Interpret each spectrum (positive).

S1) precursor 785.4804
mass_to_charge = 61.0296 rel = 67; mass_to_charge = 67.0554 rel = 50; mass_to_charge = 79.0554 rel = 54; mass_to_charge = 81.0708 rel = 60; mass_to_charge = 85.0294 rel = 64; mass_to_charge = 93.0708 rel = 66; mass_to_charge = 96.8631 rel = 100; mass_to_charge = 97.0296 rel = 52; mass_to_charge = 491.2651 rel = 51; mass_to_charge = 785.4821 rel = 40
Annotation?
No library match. Formula: undetermined. Fragments with one fitting formula: 97.0296 C5H5O2+, 93.0708 C7H9+, 85.0294 C4H5O2+, 81.0708 C6H9+, 79.0554 C6H7+.

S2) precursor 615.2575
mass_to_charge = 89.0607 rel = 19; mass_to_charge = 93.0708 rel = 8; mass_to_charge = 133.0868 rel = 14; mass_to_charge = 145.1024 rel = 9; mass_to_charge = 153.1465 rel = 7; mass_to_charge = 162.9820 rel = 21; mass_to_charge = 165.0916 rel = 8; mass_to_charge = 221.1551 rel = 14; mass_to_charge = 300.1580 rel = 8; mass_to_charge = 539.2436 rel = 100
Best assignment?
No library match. Formula: undetermined. Fragments with one fitting formula: 145.1024 C11H13+, 133.0868 C6H13O3+, 93.0708 C7H9+, 89.0607 C4H9O2+.

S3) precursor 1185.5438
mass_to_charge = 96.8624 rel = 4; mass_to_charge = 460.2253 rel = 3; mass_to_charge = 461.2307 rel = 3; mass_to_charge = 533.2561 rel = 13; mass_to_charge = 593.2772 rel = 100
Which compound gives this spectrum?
Ion formula probably C70H73N8O10+. Much of the strong signal is not assigned to this ion.

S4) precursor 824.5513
mass_to_charge = 67.0554 rel = 53 label = C5H7+; mass_to_charge = 79.0554 rel = 38 label = C6H7+; mass_to_charge = 81.0706 rel = 62 label = C6H9+; mass_to_charge = 91.0553 rel = 35 label = C7H7+; mass_to_charge = 93.0707 rel = 60 label = C7H9+; mass_to_charge = 95.0866 rel = 47 label = C7H11+; mass_to_charge = 107.0863 rel = 33 label = C8H11+; mass_to_charge = 133.1019 rel = 34 label = C10H13+; mass_to_charge = 162.9755 rel = 47 label = C3HNO7+•; mass_to_charge = 335.2594 rel = 100 label = C21H35O3+
What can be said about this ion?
Ion formula probably C45H78NO12+. Estimated probability 0.58.

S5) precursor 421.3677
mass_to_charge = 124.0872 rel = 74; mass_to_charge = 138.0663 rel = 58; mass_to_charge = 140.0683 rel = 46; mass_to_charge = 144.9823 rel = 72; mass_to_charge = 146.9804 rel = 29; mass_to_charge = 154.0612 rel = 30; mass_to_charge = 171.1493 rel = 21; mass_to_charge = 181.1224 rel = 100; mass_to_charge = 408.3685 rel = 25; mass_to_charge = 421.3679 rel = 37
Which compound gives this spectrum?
Ion formula C27H49O3+; adduct and structure open. A better scan would help confirm this. Much of the strong signal is not assigned to this ion.

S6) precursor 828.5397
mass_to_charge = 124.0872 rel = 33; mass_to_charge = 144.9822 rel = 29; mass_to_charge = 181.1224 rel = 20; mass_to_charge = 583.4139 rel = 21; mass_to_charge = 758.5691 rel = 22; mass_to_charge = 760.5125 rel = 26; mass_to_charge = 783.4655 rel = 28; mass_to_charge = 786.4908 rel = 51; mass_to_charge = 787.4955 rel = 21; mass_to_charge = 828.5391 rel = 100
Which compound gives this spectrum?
Ion formula probably C44H79NO11P+. A better scan would help confirm this.

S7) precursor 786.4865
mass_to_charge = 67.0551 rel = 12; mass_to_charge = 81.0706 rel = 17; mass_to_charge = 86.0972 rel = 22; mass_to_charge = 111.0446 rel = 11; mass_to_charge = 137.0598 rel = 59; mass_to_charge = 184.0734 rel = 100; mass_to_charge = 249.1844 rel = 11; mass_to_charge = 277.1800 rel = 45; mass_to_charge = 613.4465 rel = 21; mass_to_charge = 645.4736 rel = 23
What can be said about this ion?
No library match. Formula: undetermined. Fragments with one fitting formula: 111.0446 C6H7O2+, 86.0972 C5H12N+, 81.0706 C6H9+, 67.0551 C5H7+.

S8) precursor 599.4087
mass_to_charge = 105.0706 rel = 24 label = C8H9+; mass_to_charge = 119.0862 rel = 33 label = C9H11+; mass_to_charge = 121.1018 rel = 21 label = C9H13+; mass_to_charge = 145.1016 rel = 27 label = C11H13+; mass_to_charge = 147.0808 rel = 37 label = C10H11O+; mass_to_charge = 157.1018 rel = 22 label = C12H13+; mass_to_charge = 165.0915 rel = 73 label = C10H13O2+; mass_to_charge = 203.1436 rel = 29 label = C14H19O+; mass_to_charge = 221.1541 rel = 100 label = C14H21O2+; mass_to_charge = 599.4113 rel = 89 label = precursor
Which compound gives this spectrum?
Ion formula probably C40H55O4+. Estimated probability 0.81.

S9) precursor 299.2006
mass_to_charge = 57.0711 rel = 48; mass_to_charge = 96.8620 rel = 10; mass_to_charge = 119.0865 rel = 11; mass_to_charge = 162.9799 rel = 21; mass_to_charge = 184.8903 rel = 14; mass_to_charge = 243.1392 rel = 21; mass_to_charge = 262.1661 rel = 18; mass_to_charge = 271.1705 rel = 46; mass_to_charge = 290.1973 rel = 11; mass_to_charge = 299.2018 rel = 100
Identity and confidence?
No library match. Formula: undetermined. Losses from the precursor: C2H4 to 271.1705, C4H8 to 243.1392. Fragments with one fitting formula: 119.0865 C9H11+.

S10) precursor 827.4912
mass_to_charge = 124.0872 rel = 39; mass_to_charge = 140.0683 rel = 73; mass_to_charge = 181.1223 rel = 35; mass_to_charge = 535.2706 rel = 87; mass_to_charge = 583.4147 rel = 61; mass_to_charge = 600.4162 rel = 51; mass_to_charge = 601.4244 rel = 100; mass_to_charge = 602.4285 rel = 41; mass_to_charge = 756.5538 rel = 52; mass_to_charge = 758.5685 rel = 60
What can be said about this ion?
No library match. Formula: undetermined. Fragments with one fitting formula: 124.0872 C6H10N3+.

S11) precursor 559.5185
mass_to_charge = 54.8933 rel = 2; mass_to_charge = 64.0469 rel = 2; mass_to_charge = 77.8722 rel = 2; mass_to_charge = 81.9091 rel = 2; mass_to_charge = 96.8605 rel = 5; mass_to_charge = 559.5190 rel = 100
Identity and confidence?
Ion formula C34H68N2NaO2+; adduct and structure open. This ion alone may not settle the call.
